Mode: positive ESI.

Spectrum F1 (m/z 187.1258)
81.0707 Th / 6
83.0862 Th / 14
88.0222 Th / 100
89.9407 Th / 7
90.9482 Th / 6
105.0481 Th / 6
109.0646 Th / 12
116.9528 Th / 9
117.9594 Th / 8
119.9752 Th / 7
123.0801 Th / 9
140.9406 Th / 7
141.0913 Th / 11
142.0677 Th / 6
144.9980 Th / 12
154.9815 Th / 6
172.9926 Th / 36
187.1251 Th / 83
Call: By mass alone: 83.0862 C6H11+. Formula: undetermined. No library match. Elutes at 7.5 min. Collision energy 30.

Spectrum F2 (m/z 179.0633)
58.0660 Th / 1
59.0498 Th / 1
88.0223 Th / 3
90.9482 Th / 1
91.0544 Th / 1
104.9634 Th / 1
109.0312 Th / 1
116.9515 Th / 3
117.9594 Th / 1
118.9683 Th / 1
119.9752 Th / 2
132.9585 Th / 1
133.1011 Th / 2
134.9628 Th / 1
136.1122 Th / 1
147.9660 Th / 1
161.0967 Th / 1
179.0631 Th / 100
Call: Likely inorganic or metal-containing ion. A better scan would help confirm this. Estimated probability 0.78. Elutes at 7.6 min. Collision energy 30.

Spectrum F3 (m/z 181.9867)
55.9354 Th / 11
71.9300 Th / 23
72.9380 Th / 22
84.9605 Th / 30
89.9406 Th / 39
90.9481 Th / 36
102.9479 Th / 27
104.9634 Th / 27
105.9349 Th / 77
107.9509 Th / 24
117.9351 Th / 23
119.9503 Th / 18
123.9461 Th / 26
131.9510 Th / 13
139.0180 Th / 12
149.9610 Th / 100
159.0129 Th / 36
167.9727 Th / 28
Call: Likely inorganic or metal-containing ion. Estimated probability 0.80. Elutes at 7.5 min. Collision energy 30.

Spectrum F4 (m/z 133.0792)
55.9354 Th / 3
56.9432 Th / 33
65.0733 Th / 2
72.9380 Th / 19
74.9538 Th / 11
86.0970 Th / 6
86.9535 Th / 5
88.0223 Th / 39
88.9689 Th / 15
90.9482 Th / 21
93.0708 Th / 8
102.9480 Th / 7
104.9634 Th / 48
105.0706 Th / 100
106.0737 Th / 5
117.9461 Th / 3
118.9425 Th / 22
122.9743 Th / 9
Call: Neutral losses: C2H7N to 88.0223. Ion formula probably C5H13N2S+. Much of the strong signal is not assigned to this ion. Elutes at 7.5 min. Collision energy 30.

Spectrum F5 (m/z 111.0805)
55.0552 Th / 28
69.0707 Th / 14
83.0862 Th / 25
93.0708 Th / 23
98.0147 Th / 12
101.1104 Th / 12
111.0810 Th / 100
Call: Neutral losses: H2O to 93.0708, CO to 83.0862, C2H2O to 69.0707. C7H11O+; most likely C7H10O as [M+H]+. No structure assigned. Estimated probability 0.82. Elutes at 7.6 min. Collision energy 30.

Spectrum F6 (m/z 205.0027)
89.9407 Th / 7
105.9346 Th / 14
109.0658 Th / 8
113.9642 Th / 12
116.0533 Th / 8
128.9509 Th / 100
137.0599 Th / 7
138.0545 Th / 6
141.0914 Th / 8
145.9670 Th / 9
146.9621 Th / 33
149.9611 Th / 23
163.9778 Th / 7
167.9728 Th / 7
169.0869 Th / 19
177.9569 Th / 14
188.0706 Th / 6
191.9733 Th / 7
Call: Likely inorganic or metal-containing ion. Estimated probability 0.80. Elutes at 7.6 min. Collision energy 30.

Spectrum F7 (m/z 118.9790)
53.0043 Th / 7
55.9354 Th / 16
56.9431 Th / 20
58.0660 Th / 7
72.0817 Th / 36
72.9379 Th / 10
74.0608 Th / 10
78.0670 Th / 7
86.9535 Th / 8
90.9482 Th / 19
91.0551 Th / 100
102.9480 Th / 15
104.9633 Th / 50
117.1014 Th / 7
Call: Likely inorganic or metal-containing ion. A better scan would help confirm this. Estimated probability 0.78. Elutes at 7.6 min. Collision energy 30.

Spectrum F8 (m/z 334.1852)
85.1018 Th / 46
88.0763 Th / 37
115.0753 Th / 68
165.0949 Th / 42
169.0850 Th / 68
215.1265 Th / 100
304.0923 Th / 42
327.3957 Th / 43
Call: Ion formula probably C15H28NO7+. A better scan would help confirm this. Elutes at 7.5 min. Collision energy 30.

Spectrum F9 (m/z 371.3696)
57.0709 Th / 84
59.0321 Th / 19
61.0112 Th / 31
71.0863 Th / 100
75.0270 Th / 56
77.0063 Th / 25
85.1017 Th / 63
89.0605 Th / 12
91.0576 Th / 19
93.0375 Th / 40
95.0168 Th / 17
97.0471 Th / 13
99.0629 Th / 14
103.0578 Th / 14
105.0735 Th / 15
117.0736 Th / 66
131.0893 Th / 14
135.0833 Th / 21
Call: By mass alone: 89.0605 C4H9O2+, 85.1017 C6H13+, 71.0863 C5H11+. Formula: undetermined. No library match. Elutes at 7.5 min. Collision energy 30.

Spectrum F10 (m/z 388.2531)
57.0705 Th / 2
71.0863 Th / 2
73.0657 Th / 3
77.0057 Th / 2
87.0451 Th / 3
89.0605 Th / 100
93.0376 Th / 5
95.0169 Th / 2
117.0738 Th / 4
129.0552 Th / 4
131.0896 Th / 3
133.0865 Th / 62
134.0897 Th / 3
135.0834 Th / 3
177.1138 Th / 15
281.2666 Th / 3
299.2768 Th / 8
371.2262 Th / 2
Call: [M+NH4]+ of C16H34O9, probably Octaethylene glycol, OCCOCCOCCOCCOCCOCCOCCOCCO. Likely class: Organooxygen compounds. Estimated probability 0.89. Elutes at 7.5 min. Collision energy 30.
Possible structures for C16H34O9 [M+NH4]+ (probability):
Octaethylene glycol, OCCOCCOCCOCCOCCOCCOCCOCCO 89%
not listed 11%

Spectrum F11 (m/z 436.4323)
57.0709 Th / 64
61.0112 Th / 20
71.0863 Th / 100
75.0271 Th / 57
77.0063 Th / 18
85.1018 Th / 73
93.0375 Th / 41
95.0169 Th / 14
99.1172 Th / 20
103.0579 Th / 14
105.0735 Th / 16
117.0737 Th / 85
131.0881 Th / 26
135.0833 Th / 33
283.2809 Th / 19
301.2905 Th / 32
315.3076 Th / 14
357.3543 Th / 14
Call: By mass alone: 99.1172 C7H15+, 85.1018 C6H13+, 71.0863 C5H11+. Formula: undetermined. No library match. Elutes at 7.5 min. Collision energy 30.

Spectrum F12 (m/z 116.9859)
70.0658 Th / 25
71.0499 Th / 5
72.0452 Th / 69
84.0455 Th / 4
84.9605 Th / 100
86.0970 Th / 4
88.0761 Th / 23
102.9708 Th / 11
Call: Neutral losses: CH4O to 84.9605. Formula: undetermined. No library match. Elutes at 7.5 min. Collision energy 30.

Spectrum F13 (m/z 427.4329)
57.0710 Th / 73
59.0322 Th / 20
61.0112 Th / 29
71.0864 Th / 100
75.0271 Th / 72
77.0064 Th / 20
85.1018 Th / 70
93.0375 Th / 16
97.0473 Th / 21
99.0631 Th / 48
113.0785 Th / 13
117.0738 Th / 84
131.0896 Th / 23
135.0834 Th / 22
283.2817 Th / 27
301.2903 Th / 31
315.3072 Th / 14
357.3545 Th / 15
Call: By mass alone: 85.1018 C6H13+. Formula: undetermined. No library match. Elutes at 7.5 min. Collision energy 30.

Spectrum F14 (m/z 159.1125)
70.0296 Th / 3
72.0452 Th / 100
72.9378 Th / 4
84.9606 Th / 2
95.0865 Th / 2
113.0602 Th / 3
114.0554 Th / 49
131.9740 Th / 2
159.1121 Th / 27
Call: Neutral losses: C2H7N to 114.0554. Tentatively N,N-dimethylmorpholine-4-carboxamide, CN(C)C(=O)N1CCOCC1 or a related isomer (C7H14N2O2, [M+H]+). Estimated probability 0.51. Elutes at 7.6 min. Collision energy 30.
Possible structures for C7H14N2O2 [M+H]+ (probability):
N,N-dimethylmorpholine-4-carboxamide, CN(C)C(=O)N1CCOCC1 40%
not listed 60%

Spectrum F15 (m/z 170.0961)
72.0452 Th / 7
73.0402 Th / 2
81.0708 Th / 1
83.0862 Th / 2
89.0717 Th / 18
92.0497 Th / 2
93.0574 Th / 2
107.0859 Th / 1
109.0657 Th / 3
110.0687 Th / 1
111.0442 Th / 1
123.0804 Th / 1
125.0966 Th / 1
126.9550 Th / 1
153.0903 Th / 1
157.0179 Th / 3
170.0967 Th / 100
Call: The ion is C12H12N+. Elutes at 7.5 min. Collision energy 30.

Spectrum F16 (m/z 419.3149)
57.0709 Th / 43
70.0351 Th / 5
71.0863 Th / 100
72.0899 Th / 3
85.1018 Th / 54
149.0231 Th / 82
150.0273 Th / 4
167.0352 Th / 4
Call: By mass alone: 85.1018 C6H13+, 71.0863 C5H11+. Formula: undetermined. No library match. Elutes at 7.5 min. Collision energy 30.

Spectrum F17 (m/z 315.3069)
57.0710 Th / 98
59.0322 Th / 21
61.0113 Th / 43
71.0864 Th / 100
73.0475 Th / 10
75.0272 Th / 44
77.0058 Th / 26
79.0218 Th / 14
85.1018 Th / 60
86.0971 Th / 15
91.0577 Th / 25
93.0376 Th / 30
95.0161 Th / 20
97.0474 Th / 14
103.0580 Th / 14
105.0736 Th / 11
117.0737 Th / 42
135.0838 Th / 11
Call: By mass alone: 86.0971 C5H12N+, 85.1018 C6H13+. Formula: undetermined. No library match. Elutes at 7.5 min. Collision energy 30.

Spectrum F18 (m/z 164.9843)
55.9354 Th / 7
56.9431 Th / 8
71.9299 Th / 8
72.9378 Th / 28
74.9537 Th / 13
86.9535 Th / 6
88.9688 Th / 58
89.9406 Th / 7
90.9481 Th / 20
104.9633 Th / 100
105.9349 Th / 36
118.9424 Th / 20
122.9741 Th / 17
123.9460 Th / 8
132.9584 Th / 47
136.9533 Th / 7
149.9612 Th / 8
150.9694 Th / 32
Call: Likely inorganic or metal-containing ion. Estimated probability 0.80. Elutes at 7.6 min. Collision energy 30.

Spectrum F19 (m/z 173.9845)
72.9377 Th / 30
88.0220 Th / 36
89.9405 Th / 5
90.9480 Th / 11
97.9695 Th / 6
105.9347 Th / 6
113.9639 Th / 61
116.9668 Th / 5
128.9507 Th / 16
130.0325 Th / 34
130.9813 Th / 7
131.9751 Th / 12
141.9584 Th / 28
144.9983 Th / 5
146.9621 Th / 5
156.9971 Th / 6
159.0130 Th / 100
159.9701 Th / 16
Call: Likely inorganic or metal-containing ion. Estimated probability 0.80. Elutes at 7.5 min. Collision energy 30.

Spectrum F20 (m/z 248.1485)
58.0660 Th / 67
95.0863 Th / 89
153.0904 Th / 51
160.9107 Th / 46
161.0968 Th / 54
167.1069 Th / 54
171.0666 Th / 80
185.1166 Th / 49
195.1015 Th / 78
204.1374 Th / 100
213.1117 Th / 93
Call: Neutral losses: H2O + NH3 to 213.1117. Ion formula probably C11H22NO5+. A better scan would help confirm this. Elutes at 7.6 min. Collision energy 30.

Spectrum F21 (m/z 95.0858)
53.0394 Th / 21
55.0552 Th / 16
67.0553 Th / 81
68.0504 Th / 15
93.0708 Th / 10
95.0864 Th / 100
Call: Neutral losses: C2H4 to 67.0553, C3H6 to 53.0394. Formula: undetermined. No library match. Elutes at 7.5 min. Collision energy 30.

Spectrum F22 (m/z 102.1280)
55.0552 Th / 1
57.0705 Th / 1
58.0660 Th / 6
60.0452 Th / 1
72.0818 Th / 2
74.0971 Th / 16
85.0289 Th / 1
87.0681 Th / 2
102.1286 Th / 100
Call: Neutral losses: C2H4 to 74.0971. [M+H]+ of C6H15N, probably Triethylamine, CCN(CC)CC. Estimated probability 0.76. Elutes at 7.5 min. Collision energy 30.
Possible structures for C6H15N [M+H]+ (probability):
Triethylamine, CCN(CC)CC 76%
not listed 24%

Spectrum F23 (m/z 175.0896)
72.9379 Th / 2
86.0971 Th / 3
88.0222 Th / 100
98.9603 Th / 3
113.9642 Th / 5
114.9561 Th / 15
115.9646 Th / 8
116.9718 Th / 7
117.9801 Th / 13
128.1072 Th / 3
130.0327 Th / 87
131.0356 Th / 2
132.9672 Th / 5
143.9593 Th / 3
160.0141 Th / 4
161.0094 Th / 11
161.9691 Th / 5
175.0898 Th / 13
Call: Neutral losses: C2H7N to 130.0327. C7H15N2OS+; most likely C7H14N2OS as [M+H]+. No structure assigned. Estimated probability 0.88. Elutes at 7.5 min. Collision energy 30.
Possible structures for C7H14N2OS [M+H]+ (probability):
N,N-dimethylmorpholine-4-carbothioamide, CN(C)C(=S)N1CCOCC1 36%
not listed 64%

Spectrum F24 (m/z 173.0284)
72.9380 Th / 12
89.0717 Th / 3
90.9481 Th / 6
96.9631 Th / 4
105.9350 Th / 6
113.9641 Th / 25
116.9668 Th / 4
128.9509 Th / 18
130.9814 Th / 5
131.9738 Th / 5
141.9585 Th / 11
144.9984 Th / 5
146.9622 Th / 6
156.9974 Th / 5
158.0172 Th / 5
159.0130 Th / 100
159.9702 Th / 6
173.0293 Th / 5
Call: Likely inorganic or metal-containing ion. Estimated probability 0.80. Elutes at 7.5 min. Collision energy 30.

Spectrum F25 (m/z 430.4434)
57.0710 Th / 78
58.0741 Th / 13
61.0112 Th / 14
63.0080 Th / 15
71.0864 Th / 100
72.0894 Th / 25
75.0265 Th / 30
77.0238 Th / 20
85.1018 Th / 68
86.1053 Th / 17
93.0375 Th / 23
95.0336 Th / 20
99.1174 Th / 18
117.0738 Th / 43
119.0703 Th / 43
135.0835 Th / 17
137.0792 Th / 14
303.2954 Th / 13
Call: By mass alone: 119.0703 C5H11O3+, 99.1174 C7H15+, 85.1018 C6H13+, 77.0238 C2H5O3+. Formula: undetermined. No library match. Elutes at 7.6 min. Collision energy 30.

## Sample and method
Organism or sample type: Homo sapiens
MS platform: Agilent 6545 QTOF
Sample: genotype: control (empty vector); strain: MDA-MB-231; extract: 80% methanol; material: breast cancer cells; chromatography: Reversed phase; Agilent InfityLab Poroshell 120 SB-C18 (100 x 2.1mm, 2.7um)
Title: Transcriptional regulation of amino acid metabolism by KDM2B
